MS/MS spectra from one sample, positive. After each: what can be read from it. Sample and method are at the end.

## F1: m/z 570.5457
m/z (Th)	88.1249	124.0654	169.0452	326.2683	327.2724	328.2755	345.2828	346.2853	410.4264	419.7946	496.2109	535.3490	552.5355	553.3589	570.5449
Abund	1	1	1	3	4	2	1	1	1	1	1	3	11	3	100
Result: Tentative composition C35H72NO4+. tR 517 s.

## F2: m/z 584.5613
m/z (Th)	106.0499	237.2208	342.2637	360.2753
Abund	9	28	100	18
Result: The ion is C36H74NO4+. This scan alone may not settle the call. tR 501 s.

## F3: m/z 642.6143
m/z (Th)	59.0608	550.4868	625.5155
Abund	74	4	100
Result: Reads as inorganic or metal-containing ion. tR 519 s.

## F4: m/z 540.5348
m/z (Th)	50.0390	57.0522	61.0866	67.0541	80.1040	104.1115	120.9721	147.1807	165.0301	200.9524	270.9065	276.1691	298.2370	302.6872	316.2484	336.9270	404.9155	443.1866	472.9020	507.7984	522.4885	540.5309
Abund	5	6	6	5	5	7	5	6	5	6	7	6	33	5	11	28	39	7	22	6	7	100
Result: Reads as inorganic or metal-containing ion. This scan alone may not settle the call. tR 483 s.

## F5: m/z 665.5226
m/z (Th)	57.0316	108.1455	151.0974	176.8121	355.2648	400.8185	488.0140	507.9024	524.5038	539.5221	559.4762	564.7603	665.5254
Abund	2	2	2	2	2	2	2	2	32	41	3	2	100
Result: The ion is C35H74N2O7P+. This scan alone may not settle the call. tR 484 s.

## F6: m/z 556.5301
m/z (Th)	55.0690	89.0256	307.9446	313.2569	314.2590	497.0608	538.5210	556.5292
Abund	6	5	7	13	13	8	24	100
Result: Tentative composition C34H70NO4+. tR 509 s.

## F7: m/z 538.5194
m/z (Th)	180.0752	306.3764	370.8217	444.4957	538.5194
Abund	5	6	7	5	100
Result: The ion is C34H68NO3+. This scan alone may not settle the call. tR 499 s.

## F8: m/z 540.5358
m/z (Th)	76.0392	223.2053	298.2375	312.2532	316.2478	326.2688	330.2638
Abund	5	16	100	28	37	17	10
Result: Reads as inorganic or metal-containing ion. This scan alone may not settle the call. tR 493 s.

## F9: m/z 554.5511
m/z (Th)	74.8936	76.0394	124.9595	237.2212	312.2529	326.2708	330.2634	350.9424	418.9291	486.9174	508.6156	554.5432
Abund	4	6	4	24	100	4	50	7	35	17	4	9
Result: The ion is C35H72NO3+. This scan alone may not settle the call. Much of the strong signal is not assigned to this ion. tR 511 s.

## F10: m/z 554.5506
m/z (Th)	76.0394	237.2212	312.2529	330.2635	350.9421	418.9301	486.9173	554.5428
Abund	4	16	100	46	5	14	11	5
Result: The ion is C35H72NO3+. This scan alone may not settle the call. Much of the strong signal is not assigned to this ion. tR 510 s.

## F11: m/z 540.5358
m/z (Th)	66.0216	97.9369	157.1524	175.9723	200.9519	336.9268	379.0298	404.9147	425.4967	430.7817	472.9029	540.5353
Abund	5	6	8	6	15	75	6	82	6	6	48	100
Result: Reads as inorganic or metal-containing ion. tR 511 s.

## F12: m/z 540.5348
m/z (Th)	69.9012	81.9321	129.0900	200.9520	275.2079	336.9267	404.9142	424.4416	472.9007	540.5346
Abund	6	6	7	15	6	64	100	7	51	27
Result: Reads as inorganic or metal-containing ion. tR 514 s.

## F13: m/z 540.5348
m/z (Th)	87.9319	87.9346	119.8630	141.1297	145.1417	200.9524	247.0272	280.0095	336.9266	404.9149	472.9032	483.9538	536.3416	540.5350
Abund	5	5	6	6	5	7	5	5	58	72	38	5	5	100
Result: Reads as inorganic or metal-containing ion. tR 511 s.

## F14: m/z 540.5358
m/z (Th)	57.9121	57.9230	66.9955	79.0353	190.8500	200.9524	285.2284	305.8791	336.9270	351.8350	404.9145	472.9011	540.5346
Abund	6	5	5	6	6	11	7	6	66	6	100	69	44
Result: Reads as inorganic or metal-containing ion. tR 515 s.

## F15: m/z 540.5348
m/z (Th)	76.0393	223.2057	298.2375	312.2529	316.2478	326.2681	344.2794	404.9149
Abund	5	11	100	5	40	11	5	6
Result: Reads as inorganic or metal-containing ion. This scan alone may not settle the call. tR 486 s.

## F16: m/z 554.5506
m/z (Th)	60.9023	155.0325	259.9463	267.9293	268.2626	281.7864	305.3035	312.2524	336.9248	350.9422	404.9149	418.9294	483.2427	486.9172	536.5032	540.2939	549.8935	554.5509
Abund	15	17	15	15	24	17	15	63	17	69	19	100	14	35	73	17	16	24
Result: Reads as inorganic or metal-containing ion. tR 496 s.

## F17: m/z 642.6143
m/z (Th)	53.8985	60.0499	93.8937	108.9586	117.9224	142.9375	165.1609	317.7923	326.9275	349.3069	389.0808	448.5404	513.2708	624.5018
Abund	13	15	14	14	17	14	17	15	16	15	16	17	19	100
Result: Reads as inorganic or metal-containing ion. tR 490 s.

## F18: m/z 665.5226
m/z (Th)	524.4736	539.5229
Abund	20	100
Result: The ion is C35H74N2O7P+. This scan alone may not settle the call. tR 491 s.

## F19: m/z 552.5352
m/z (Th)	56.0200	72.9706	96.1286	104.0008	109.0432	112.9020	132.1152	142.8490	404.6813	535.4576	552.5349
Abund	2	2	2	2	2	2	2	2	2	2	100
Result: The ion is C35H70NO3+. This scan alone may not settle the call. tR 510 s.

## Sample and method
Source given for the study: Bacteroidetes
Mass spectrometer: Q Exactive
Preparation in this study: Q Exactive LC-MS/MS of sphingolipid standards and a Bacteroides extract at stepped collision energies of 10 to 50.
Genotype: wild type
Method: MS/MS collision energy 10
Title: Analysis of sphingolipids produced by commensal Bacteroides
Tags: sphingolipids, bacteria, Bacteroides, microbiome, ceramides
